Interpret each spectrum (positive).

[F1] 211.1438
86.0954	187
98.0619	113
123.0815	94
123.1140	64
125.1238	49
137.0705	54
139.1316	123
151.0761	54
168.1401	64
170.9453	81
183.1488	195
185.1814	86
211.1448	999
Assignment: Likely formula C11H18N2O2 ([M+H]+, ion C11H19N2O2+). RT = 484 s

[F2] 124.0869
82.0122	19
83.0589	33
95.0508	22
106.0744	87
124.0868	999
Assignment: Best ion formula, uncertain: C6H10N3+. RT = 532 s

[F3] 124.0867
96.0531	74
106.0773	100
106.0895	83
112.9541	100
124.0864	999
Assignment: Likely formula C6H9N3 ([M+H]+, ion C6H10N3+). RT = 478 s

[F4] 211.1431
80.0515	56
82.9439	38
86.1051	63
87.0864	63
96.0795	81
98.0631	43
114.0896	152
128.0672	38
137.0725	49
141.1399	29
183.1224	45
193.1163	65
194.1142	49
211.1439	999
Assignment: Best ion formula, uncertain: C11H19N2O2+. RT = 450 s

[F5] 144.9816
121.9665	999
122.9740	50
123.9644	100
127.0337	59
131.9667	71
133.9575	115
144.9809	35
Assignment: Reads as inorganic or metal-containing ion. Confidence 0.80. RT = 520 s

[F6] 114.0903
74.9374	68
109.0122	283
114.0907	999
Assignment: Ion formula C6H12NO+; adduct and structure open. A better scan would help confirm this. RT = 488 s

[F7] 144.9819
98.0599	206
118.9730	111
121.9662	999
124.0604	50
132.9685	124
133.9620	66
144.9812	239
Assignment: Best ion formula, uncertain: C5H2N2NaS+. A better scan would help confirm this. Much of the strong signal is not assigned to this ion. RT = 486 s

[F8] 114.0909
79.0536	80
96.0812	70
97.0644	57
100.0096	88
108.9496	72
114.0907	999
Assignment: Ion formula C6H12NO+; adduct and structure open. Possibly formed in the source. Confidence 1.00. RT = 518 s.
Peak formulas, by exact mass: 79.0536 = C6H7+ loss of H2O + NH3; 96.0812 = C6H10N+ loss of H2O; 97.0644 = C6H9O+ loss of NH3; 114.0907 = precursor

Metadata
Source given for the study: Homo sapiens
Acquired on: maXis
Run details: medium: reinforced clostridial medium; method: C18 reverse phase, positive ESI, maXis Impact HD; extract: SPE, 100% methanol elution; material: culture supernatant; strain: Propionibacterium acnes HL002PA2; setting: anaerobic
Study: HMP cultures full set
